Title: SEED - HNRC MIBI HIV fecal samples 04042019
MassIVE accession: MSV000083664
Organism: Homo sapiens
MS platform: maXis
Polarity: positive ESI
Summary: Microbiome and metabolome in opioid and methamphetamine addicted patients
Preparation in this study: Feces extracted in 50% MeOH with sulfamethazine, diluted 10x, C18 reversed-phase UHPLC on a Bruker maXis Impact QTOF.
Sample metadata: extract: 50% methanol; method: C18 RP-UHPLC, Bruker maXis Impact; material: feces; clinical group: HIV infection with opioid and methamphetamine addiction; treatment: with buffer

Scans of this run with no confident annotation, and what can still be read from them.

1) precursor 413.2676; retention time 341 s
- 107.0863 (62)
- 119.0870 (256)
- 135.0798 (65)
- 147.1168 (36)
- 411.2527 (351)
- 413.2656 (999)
Small ions: 119.0870 C9H11+, 107.0863 C8H11+. Candidate ion formulas, none certain: C24H38NaO4+ (score 0.11, explains 100%).

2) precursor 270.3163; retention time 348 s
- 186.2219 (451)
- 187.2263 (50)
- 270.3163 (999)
Ion formula C18H40N+; adduct and structure open. Likely class: Organonitrogen compounds. Estimated probability 1.00.

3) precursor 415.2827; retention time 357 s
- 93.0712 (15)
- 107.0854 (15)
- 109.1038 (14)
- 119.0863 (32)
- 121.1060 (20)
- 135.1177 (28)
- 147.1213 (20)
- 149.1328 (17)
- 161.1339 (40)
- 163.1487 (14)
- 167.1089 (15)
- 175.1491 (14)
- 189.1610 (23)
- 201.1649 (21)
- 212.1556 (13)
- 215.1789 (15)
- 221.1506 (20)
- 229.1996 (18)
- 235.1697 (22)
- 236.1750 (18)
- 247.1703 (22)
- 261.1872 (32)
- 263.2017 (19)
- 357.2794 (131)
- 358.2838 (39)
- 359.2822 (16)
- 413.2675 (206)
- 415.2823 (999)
Ion formula C24H40NaO4+; adduct and structure open. Likely class: Steroids and steroid derivatives. Estimated probability 1.00.

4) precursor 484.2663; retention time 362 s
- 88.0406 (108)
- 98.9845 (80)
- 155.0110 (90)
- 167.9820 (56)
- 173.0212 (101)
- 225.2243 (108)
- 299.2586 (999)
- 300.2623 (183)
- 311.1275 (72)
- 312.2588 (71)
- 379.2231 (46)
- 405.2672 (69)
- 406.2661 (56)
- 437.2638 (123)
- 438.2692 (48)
Assigned ions: 299.2586 C18H35O3+, 225.2243 C15H29O+, 173.0212 C3H10O6P+, 155.0110 C3H8O5P+, 98.9845 H4O4P+, 88.0406 C3H6NO2+. Probably LPS 15:0, C21H42NO9P, as [M+H]+. Estimated probability 0.70.

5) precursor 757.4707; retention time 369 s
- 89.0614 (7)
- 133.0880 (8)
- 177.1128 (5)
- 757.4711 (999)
Ion C38H70NaO13+, likely [M+Na]+ of C38H70O13; structure open. Another ion of the same compound would help confirm this. Estimated probability 0.83.

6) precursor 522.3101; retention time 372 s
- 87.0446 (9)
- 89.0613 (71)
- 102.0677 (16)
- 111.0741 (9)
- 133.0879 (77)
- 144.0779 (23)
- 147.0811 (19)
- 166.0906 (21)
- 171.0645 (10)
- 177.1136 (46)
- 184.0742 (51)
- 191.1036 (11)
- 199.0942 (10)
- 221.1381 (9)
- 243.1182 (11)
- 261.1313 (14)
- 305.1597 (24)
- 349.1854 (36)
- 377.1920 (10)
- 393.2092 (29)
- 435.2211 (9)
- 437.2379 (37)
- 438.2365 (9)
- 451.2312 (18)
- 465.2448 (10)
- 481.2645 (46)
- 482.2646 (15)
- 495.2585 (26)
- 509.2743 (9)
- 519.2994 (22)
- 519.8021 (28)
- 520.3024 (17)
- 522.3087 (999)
Small ions: 89.0613 C4H9O2+, 87.0446 C4H7O2+. Often a marker: 89.0613 (polyethylene glycol unit); isomers are possible.

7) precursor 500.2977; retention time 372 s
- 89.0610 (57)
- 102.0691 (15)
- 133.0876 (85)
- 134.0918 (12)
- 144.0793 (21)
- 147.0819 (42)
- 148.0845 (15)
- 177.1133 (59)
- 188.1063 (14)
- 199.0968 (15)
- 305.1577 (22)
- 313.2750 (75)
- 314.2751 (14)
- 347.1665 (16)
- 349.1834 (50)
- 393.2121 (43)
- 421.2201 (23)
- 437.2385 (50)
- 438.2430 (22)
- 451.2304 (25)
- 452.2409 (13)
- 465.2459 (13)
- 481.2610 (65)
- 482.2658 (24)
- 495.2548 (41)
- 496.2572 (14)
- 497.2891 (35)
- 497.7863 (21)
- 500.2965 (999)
Small ions: 133.0876 C6H13O3+, 89.0610 C4H9O2+. Often a marker: 133.0876 (polyethylene glycol unit), 89.0610 (polyethylene glycol unit); isomers are possible.

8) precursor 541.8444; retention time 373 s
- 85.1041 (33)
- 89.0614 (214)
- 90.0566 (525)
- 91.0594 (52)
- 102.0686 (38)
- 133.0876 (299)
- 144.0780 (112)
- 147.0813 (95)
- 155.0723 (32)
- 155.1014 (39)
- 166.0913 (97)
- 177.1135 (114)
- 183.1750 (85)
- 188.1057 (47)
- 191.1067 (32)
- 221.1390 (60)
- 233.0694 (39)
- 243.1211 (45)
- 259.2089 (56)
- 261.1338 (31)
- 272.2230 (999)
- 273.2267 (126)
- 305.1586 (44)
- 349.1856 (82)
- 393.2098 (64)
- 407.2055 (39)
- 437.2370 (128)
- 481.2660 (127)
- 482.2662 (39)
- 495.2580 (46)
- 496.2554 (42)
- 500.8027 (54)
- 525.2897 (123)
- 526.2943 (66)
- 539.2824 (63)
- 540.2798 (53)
Small ions: 133.0876 C6H13O3+, 90.0566 C3H8NO2+, 89.0614 C4H9O2+. Often a marker: 133.0876 (polyethylene glycol unit), 89.0614 (polyethylene glycol unit); isomers are possible.
